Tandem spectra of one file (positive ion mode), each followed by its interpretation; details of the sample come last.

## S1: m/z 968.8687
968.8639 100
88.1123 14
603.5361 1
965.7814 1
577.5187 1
Tentative composition C62H114NO6+. Retention 622 s.
Peak formulas, by exact mass: 577.5187 C37H69O4+; 603.5361 C39H71O4+; 968.8639 C62H114NO6+ precursor

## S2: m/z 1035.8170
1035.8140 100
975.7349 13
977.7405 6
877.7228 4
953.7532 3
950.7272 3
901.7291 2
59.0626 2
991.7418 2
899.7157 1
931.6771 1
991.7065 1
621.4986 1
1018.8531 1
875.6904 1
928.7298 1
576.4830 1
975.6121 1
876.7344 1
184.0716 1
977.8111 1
Tentative composition C67H107N2O6+. This ion alone may not settle the call. Retention 605 s.
Peak formulas, by exact mass: 876.7344 C64H94N+; 950.7272 C62H96NO6+; 975.7349 C65H99O6+; 977.7405 C63H97N2O6+; 991.7418 C64H99N2O6+; 1035.8140 C67H107N2O6+ precursor

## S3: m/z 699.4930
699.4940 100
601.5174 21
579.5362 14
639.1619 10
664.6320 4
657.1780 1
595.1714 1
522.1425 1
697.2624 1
Likely formula C37H73O8P ([M+Na]+, ion C37H73NaO8P+). Retention 578 s.

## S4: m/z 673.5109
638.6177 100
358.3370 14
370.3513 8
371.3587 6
Likely inorganic or metal-containing ion. Retention 559 s.

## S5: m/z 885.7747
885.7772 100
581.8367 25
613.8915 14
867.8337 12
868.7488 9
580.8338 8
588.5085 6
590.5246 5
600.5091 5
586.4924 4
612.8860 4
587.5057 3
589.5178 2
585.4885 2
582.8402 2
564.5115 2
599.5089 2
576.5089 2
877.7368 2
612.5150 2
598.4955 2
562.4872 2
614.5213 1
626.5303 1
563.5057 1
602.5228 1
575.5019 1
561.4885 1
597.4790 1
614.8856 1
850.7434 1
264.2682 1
Tentative composition C56H102NO6+. What was isolated is the M+1 isotope of that ion. Retention 613 s.

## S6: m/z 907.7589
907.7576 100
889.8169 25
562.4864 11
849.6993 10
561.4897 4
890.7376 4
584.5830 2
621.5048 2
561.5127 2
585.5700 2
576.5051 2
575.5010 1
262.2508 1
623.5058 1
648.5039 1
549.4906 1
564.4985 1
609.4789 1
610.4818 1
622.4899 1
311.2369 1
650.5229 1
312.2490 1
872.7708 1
Composition C58H100NO6+; not identified further. Likely class: Glycerolipids. What was isolated is the M+1 isotope of that ion. Retention 603 s.

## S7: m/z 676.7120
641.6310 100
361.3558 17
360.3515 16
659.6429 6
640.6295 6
Likely inorganic or metal-containing ion. Retention 560 s.

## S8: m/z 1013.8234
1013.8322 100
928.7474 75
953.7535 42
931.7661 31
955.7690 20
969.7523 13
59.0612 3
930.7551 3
Tentative composition C65H109N2O6+. This ion alone may not settle the call. Retention 620 s.
Peak formulas, by exact mass: 59.0612 C2H7N2+; 928.7474 C64H98NO3+; 931.7661 C63H99N2O3+; 953.7535 C63H101O6+; 955.7690 C63H103O6+; 1013.8322 C65H109N2O6+ precursor

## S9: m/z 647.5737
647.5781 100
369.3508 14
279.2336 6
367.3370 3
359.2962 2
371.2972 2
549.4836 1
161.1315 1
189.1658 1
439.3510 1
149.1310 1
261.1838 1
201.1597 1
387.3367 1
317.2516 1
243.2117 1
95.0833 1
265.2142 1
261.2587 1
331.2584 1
A weak lead: CE 18:3, C45H74O2, [M+H]+. Retention 559 s.
Peak formulas, by exact mass: 161.1315 C12H17+; 261.1838 C17H25O2+; 279.2336 C18H31O2+; 359.2962 C24H39O2+; 367.3370 C27H43+; 369.3508 C27H45+; 647.5781 C45H75O2+ precursor

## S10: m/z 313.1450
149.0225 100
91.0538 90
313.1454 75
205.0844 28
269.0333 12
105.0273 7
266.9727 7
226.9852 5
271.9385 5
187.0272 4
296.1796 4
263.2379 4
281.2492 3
Tentative composition C19H21O4+. This spectrum alone may not be enough to confirm it. Retention 575 s.
Possible structures for C19H20O4 [M+H]+ (probability): Benzyl butyl phthalate, CCCCOC(=O)c1ccccc1C(=O)OCc1ccccc1 0.48; something else 0.52
Peak formulas, by exact mass: 91.0538 C7H7+; 149.0225 C8H5O3+; 205.0844 C12H13O3+; 313.1454 C19H21O4+ precursor

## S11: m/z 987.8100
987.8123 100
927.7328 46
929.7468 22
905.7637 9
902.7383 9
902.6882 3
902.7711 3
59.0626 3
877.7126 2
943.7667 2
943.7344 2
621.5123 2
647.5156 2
A weak lead: PS O-50:2, C56H108NO9P, [M+NH4]+. A better scan would help confirm this. Retention 614 s.
Peak formulas, by exact mass: 621.5123 C38H69O6+; 902.7383 C55H101NO6P+; 905.7637 C51H106N2O8P+; 927.7328 C53H102NO9P+•; 943.7667 C55H108O9P+; 987.8123 C56H112N2O9P+ precursor

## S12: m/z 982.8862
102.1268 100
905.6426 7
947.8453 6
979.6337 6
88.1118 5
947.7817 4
Composition C63H116NO6+; not identified further. A better scan would help confirm this. Retention 622 s.
Peak formulas, by exact mass: 947.8453 C63H111O5+

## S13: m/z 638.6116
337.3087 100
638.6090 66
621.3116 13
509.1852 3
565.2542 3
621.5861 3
Tentative composition C40H80NO4+. Retention 590 s.
Peak formulas, by exact mass: 337.3087 C22H41O2+; 638.6090 C40H80NO4+ precursor

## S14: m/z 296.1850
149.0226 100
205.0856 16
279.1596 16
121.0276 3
Likely Dibutyl phthalate, CCCCOC(=O)c1ccccc1C(=O)OCCCC or a close isomer (C16H22O4, [M+NH4]+). Likely class: Benzene and substituted derivatives. Retention 598 s.
Possible structures for C16H22O4 [M+NH4]+ (probability): Dibutyl phthalate, CCCCOC(=O)c1ccccc1C(=O)OCCCC 0.45; Diisobutyl phthalate, CC(C)COC(=O)c1ccccc1C(=O)OCC(C)C 0.03; something else 0.52
Peak formulas, by exact mass: 149.0226 C8H5O3+; 279.1596 C16H23O4+

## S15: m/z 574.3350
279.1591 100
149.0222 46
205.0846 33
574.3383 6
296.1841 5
[2M+NH4]+ of C16H22O4; a weak lead is Dibutyl phthalate, CCCCOC(=O)c1ccccc1C(=O)OCCCC or something close to it. This ion alone may not settle the call. Retention 600 s.
Peak formulas, by exact mass: 149.0222 C8H5O3+; 205.0846 C12H13O3+; 279.1591 C16H23O4+; 296.1841 C16H26NO4+; 574.3383 C32H48NO8+ precursor

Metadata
Source: Mus musculus
Run details: strain: C57BL/6; material: plasma; time: 24 weeks of age; treatment: control diet
Data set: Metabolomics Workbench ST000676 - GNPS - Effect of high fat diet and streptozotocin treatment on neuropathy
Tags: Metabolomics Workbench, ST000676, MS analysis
